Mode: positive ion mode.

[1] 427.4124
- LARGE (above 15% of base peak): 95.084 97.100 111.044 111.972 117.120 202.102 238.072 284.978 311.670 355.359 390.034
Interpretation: Tentative composition C27H55O3+. Eluted at 3375 s.

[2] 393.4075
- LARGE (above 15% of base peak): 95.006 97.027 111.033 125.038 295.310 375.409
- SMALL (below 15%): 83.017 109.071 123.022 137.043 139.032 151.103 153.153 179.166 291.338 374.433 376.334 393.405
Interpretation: Ion formula C27H53O+; adduct and structure open. A better scan would help confirm this. Much of the strong signal is not assigned to this ion. Eluted at 3759 s.

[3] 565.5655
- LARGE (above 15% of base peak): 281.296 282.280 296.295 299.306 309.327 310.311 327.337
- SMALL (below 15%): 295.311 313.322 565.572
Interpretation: Likely N-[2-(hexadecanoylamino)ethyl]octadecanamide, CCCCCCCCCCCCCCCCCC(=O)NCCNC(=O)CCCCCCCCCCCCCCC or a close isomer (C36H72N2O2, [M+H]+). (p = 0.73). Eluted at 3584 s.
Peak formulas, by exact mass: 565.572 C36H73N2O2+ (precursor) | 327.337 C20H43N2O+ | 313.322 C19H41N2O+ | 310.311 C20H40NO+ | 309.327 C20H41N2+ | 299.306 C18H39N2O+ | 296.295 C19H38NO+ | 295.311 C19H39N2+ | 282.280 C18H36NO+ | 281.296 C18H37N2+
Ranked candidates for C36H72N2O2 [M+H]+: 0.73 N-[2-(hexadecanoylamino)ethyl]octadecanamide, CCCCCCCCCCCCCCCCCC(=O)NCCNC(=O)CCCCCCCCCCCCCCC | 0.27 other

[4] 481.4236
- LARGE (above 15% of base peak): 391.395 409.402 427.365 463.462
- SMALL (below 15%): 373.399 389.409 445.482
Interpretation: Ion formula C30H57O4+; adduct and structure open. A better scan would help confirm this. Much of the strong signal is not assigned to this ion. Eluted at 3506 s.

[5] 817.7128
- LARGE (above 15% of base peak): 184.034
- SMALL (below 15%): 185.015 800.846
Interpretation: Tentative composition C47H98N2O6P+. Much of the strong signal is not assigned to this ion. Eluted at 3869 s.

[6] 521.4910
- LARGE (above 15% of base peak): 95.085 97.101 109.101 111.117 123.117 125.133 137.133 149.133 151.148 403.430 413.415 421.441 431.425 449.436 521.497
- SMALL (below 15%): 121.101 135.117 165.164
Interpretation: Tentative formulas, best first: C34H65O3+ 0.86. If C34H65O3+: fragment formulas: 449.436 C30H57O2+, 431.425 C30H55O+, 421.441 C29H57O+, 403.430 C29H55+, 165.164 C12H21+, 151.148 C11H19+, 149.133 C11H17+, 137.133 C10H17+, 135.117 C10H15+, 125.133 C9H17+, 123.117 C9H15+, 121.101 C9H13+, 111.117 C8H15+, 109.101 C8H13+, 97.101 C7H13+, 95.085 C7H11+. Eluted at 3280 s.

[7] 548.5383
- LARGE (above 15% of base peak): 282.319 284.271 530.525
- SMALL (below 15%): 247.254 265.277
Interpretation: Ion formula C36H70NO2+; adduct and structure open. A better scan would help confirm this. Eluted at 3870 s.

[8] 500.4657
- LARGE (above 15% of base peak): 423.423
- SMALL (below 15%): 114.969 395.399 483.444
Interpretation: Ion formula C30H62NO4+; adduct and structure open. A better scan would help confirm this. Eluted at 3636 s.

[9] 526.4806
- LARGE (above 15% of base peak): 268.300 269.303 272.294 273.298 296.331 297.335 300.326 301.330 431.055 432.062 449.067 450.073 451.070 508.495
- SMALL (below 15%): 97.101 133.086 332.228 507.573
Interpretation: Small ions: 133.086 C6H13O3+, 97.101 C7H13+. Eluted at 3721 s.

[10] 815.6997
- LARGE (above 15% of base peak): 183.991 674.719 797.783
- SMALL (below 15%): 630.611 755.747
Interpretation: A weak lead: SM 42:1;O2, C47H95N2O6P, [M+H]+. (p = 0.56). Eluted at 3781 s.
Peak formulas, by exact mass: 674.719 C46H92NO+ | 183.991 C7H5O4P+•

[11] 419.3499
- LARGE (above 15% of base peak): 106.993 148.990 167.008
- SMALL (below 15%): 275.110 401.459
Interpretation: Ion formula C27H47O3+; adduct and structure open. A better scan would help confirm this. Much of the strong signal is not assigned to this ion. Eluted at 3732 s.

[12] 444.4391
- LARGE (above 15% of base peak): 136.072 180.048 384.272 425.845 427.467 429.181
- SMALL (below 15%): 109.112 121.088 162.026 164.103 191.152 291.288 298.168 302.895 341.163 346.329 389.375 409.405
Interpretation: Tentative composition C27H58NO3+. Much of the strong signal is not assigned to this ion. Eluted at 3385 s.

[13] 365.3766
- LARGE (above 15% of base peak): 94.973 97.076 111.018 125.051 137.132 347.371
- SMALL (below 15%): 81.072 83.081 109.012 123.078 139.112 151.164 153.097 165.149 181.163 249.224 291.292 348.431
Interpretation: Ion formula C25H49O+; adduct and structure open. A better scan would help confirm this. Much of the strong signal is not assigned to this ion. Eluted at 3586 s.

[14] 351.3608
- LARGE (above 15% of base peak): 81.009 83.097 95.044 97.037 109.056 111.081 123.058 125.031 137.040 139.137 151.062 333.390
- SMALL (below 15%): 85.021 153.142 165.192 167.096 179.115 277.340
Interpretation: Tentative composition C24H47O+. A better scan would help confirm this. Much of the strong signal is not assigned to this ion. Eluted at 3478 s.

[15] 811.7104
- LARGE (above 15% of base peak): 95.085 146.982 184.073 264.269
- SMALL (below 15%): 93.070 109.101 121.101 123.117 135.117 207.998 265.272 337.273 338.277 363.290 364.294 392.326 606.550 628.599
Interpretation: Small ions: 135.117 C10H15+, 123.117 C9H15+, 121.101 C9H13+, 109.101 C8H13+, 95.085 C7H11+, 93.070 C7H9+. Eluted at 3844 s.

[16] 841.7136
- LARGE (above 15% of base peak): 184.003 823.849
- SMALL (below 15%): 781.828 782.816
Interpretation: Tentative composition C49H98N2O6P+. Another ion of the same compound would help confirm this. Eluted at 3791 s.

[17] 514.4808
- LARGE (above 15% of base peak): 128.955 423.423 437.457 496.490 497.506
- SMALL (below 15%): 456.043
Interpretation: Tentative composition C31H64NO4+. A better scan would help confirm this. Eluted at 3734 s.

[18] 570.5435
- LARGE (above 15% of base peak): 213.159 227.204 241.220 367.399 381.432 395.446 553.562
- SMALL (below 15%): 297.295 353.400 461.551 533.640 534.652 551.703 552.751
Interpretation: Tentative composition C35H72NO4+. Eluted at 3936 s.

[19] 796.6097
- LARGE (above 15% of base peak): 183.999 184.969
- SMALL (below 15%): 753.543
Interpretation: Tentative composition C46H85NO7P+. The selected precursor is its M+2 isotope peak. Eluted at 3304 s.

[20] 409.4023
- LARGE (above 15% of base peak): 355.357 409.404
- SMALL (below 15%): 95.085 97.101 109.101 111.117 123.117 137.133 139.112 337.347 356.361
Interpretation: Tentative composition C27H53O2+. Another ion of the same compound would help confirm this. (p = 0.69). Eluted at 3374 s.
Peak formulas, by exact mass: 409.404 C27H53O2+ (precursor) | 355.357 C23H47O2+ | 337.347 C23H45O+ | 139.112 C9H15O+ | 137.133 C10H17+ | 123.117 C9H15+ | 111.117 C8H15+ | 109.101 C8H13+ | 97.101 C7H13+ | 95.085 C7H11+

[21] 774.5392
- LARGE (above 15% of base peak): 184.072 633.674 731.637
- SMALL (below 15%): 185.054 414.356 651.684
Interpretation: Tentative composition C45H77NO7P+. Much of the strong signal is not assigned to this ion. Eluted at 3489 s.

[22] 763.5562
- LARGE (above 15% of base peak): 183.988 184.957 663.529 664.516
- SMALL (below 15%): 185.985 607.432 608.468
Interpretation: A weak lead: PS O-34:2, C40H76NO9P, [M+NH4]+. (p = 0.51). Eluted at 3545 s.
Peak formulas, by exact mass: 663.529 C39H71N2O6+ | 607.432 C32H64O8P+

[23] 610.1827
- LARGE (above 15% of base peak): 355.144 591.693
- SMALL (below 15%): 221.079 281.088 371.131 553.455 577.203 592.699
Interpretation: Reads as siloxane background ion. A better scan would help confirm this. (p = 0.93). Eluted at 3597 s.

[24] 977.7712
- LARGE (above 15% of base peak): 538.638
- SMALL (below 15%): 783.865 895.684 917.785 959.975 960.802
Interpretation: Tentative composition C57H105N2O10+. Another ion of the same compound would help confirm this. Eluted at 3365 s.

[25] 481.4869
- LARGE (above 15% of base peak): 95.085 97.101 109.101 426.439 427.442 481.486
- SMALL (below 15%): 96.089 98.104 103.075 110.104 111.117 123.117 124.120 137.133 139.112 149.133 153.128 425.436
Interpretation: Tentative composition C32H63O2+. The selected precursor is its M+2 isotope peak. Eluted at 3824 s.

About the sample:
Organism or sample type: Homo sapiens
Mass spectrometer: LTQ Orbitrap Velos
Preparation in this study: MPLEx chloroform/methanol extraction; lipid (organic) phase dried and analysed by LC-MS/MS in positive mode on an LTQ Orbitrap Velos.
Treatment: MERS-CoV expressing RFP infection
Material: Calu-3 2B4 cells
Time: 18 hours
Method: lipidomics, positive mode
Dataset: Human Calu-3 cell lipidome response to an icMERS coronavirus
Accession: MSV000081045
